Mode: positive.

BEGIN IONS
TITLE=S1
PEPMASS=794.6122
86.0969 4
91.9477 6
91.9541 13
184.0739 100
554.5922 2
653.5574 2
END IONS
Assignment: Ion C46H85NO7P+, likely [M+H]+ of C46H84NO7P; structure open. Confidence 0.71. RT = 684 s Energy setting: 27.5.
Peak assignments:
m/z 184.0739 C5H15NO4P+
m/z 86.0969 C5H12N+

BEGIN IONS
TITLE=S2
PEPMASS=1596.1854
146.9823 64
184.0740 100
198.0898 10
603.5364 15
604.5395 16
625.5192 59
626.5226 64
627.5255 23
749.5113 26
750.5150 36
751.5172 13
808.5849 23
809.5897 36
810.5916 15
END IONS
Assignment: Tentative composition C90H169N2O16P2+. This ion alone may not settle the call. Much of the strong signal is not assigned to this ion. RT = 687 s Energy setting: 27.5.

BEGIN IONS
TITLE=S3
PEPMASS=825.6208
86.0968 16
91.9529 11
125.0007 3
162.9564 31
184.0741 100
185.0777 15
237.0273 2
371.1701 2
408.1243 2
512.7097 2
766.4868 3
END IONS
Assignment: Tentative composition C47H87NO8P+. The spectrum may be mixed. RT = 687 s Energy setting: 27.5.

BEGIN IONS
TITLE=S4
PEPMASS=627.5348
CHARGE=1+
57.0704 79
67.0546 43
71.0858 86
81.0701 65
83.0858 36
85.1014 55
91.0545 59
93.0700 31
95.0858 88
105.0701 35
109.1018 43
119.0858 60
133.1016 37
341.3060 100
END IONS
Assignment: Tentative composition C41H71O4+. Confidence 0.51. RT = 687 s Energy setting: 27.5.
Peak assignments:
m/z 341.3060 C21H41O3+
m/z 133.1016 C10H13+
m/z 119.0858 C9H11+
m/z 109.1018 C8H13+
m/z 105.0701 C8H9+
m/z 95.0858 C7H11+
m/z 93.0700 C7H9+
m/z 91.0545 C7H7+
m/z 85.1014 C6H13+
m/z 83.0858 C6H11+
m/z 81.0701 C6H9+
m/z 71.0858 C5H11+
m/z 67.0546 C5H7+
m/z 57.0704 C4H9+

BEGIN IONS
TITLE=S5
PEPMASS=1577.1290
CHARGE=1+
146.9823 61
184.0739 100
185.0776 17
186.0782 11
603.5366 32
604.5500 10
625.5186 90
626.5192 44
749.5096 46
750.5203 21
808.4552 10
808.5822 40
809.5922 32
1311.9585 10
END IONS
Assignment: Tentative composition C88H160N3O16P2+. This ion alone may not settle the call. Much of the strong signal is not assigned to this ion. RT = 687 s Energy setting: 27.5.

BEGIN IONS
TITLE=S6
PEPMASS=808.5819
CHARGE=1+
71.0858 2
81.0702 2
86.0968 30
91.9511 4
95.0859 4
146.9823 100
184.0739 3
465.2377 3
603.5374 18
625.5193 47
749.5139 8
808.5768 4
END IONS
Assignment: Tentative composition C44H84NNaO8P+. Class: Glycerophospholipids. Confidence 0.77. RT = 690 s Energy setting: 27.5.
Peak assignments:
m/z 808.5768 C44H84NNaO8P+ precursor
m/z 749.5139 C41H75NaO8P+
m/z 146.9823 C2H5NaO4P+
m/z 95.0859 C7H11+
m/z 86.0968 C5H12N+

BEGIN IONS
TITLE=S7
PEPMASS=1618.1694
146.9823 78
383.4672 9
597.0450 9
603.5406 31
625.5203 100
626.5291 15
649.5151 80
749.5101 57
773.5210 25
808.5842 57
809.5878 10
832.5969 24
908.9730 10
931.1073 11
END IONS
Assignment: Tentative composition C90H168N2NaO16P2+. This ion alone may not settle the call. Much of the strong signal is not assigned to this ion. RT = 690 s Energy setting: 27.5.

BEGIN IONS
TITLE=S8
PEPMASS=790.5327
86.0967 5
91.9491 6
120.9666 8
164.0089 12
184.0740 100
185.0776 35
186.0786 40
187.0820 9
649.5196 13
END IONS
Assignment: Tentative composition C43H78NNaO8P+. Confidence 0.77. The spectrum may be mixed. RT = 690 s Energy setting: 27.5.
Peak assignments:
m/z 164.0089 C2H8NNaO4P+
m/z 86.0967 C5H12N+

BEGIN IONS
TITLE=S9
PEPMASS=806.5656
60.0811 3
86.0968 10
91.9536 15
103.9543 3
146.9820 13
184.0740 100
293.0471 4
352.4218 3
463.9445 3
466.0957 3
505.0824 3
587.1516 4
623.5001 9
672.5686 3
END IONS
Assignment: Ion C46H81NO8P+, likely [M+H]+ of C46H80NO8P; structure open. Class: Glycerophospholipids. A better scan would help confirm this. Confidence 0.88. RT = 690 s Energy setting: 27.5.
Peak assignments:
m/z 184.0740 C5H15NO4P+
m/z 86.0968 C5H12N+

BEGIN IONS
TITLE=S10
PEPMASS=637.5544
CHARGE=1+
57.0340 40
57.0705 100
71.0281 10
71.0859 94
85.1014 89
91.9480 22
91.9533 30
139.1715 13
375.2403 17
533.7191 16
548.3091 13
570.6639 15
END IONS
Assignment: Candidate ion formulas, none certain: C43H73O3+, score 0.57. The first would be C43H72O3 as [M+H]+. Under C43H73O3+: fragment formulas: 85.1014 C6H13+, 71.0859 C5H11+, 57.0705 C4H9+, 57.0340 C3H5O+. RT = 690 s Energy setting: 27.5.

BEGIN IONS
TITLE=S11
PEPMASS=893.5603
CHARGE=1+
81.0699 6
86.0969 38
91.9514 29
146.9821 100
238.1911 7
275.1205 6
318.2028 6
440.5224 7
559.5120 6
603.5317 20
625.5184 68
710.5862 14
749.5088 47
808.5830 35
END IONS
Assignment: Fragments with one fitting formula: 86.0969 C5H12N+, 81.0699 C6H9+. Often a marker: 86.0969 (leucine or isoleucine immonium); isomers are possible. RT = 693 s Energy setting: 27.5.

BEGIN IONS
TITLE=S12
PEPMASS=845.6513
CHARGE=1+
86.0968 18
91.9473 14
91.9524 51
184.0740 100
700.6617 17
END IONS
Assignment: Tentative composition C50H90N2O6P+. Confidence 0.64. RT = 694 s Energy setting: 27.5.
Peak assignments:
m/z 700.6617 C46H86NO3+
m/z 184.0740 C5H15NO4P+
m/z 86.0968 C5H12N+

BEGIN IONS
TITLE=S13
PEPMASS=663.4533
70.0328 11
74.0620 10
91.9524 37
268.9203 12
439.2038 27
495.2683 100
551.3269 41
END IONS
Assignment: [M+H]+ of C42H63O4P, probably Tris(2,4-di-tert-butylphenyl)phosphate, CC(C)(C)c1ccc(OP(=O)(Oc2ccc(C(C)(C)C)cc2C(C)(C)C)Oc2ccc(C(C)(C)C)cc2C(C)(C)C)c(C(C)(C)C)c1. Confidence 0.76. The spectrum may be mixed. RT = 694 s Energy setting: 27.5.
Ranked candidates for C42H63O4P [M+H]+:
Tris(2,4-di-tert-butylphenyl)phosphate, CC(C)(C)c1ccc(OP(=O)(Oc2ccc(C(C)(C)C)cc2C(C)(C)C)Oc2ccc(C(C)(C)C)cc2C(C)(C)C)c(C(C)(C)C)c1, p=0.76
tris(3,5-ditert-butylphenyl) phosphate, CC(C)(C)c1cc(OP(=O)(Oc2cc(C(C)(C)C)cc(C(C)(C)C)c2)Oc2cc(C(C)(C)C)cc(C(C)(C)C)c2)cc(C(C)(C)C)c1, p=0.04
none of these, p=0.20
Peak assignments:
m/z 551.3269 C34H48O4P+
m/z 495.2683 C30H40O4P+
m/z 439.2038 C26H32O4P+

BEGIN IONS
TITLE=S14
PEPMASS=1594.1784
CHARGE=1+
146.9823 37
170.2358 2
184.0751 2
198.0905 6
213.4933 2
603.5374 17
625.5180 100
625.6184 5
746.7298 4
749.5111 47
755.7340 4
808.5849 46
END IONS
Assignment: Tentative composition C88H168N2NaO16P2+. This ion alone may not settle the call. Much of the strong signal is not assigned to this ion. RT = 696 s Energy setting: 27.5.

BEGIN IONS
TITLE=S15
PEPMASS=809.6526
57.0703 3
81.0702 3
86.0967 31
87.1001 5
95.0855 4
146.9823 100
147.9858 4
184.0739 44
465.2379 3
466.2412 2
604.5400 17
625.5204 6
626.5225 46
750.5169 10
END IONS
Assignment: Ion formula C47H90N2O6P+; adduct and structure open. This ion alone may not settle the call. The spectrum may be mixed. RT = 697 s Energy setting: 27.5.

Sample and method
Instrument: Thermo Q Exactive Orbitrap
Study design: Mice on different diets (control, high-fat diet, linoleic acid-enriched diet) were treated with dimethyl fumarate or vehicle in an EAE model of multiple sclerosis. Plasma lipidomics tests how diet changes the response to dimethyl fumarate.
Run type: pooled QC
Run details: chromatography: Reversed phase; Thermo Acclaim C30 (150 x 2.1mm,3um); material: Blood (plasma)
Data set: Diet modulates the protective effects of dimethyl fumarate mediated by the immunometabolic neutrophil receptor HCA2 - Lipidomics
